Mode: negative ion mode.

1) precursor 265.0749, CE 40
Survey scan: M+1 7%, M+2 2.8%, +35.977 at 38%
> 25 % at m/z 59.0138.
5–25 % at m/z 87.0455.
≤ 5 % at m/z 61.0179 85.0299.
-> Ranked ion formulas (unconfirmed): C10H17O6S- 0.88; C13H14ClN2O2- 0.09. If right, neutral C10H18O6S, [M-H]-. Assuming C10H17O6S-: fragment formulas: 87.0455 C4H7O2-, 59.0138 C2H3O2-. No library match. Eluted at 141 s.

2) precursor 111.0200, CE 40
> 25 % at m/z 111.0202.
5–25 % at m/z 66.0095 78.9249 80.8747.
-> Composition C4H3N2O2-; not identified further. The spectrum may be mixed. Eluted at 143 s.

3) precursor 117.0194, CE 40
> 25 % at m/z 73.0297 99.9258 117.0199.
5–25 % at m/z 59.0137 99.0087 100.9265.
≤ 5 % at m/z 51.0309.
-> Tentatively Succinic acid, O=C(O)CCC(=O)O or a related isomer (C4H6O4, [M-H]-). (p = 0.63) The spectrum may be mixed. Eluted at 151 s.
Assigned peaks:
  59.0137 = C2H3O2- (loss of C2H2O2)
  73.0297 = C3H5O2- (loss of CO2)
  99.0087 = C4H3O3- (loss of H2O)
  117.0199 = C4H5O4- (precursor)
Candidates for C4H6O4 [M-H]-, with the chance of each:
  Succinic acid, O=C(O)CCC(=O)O, p=31%
  none of these, p=69%

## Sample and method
Species: Mus musculus
MS platform: Thermo Q Exactive Plus Orbitrap
Preparation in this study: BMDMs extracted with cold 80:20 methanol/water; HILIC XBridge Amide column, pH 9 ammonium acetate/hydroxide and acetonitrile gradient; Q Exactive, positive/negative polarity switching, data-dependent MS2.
Sample: material: bone marrow-derived macrophages; treatment: untreated; genotype: ApoE knockout; chromatography: HILIC; XBridge Amide (100 x 4.6mm, 3.5um)
Dataset: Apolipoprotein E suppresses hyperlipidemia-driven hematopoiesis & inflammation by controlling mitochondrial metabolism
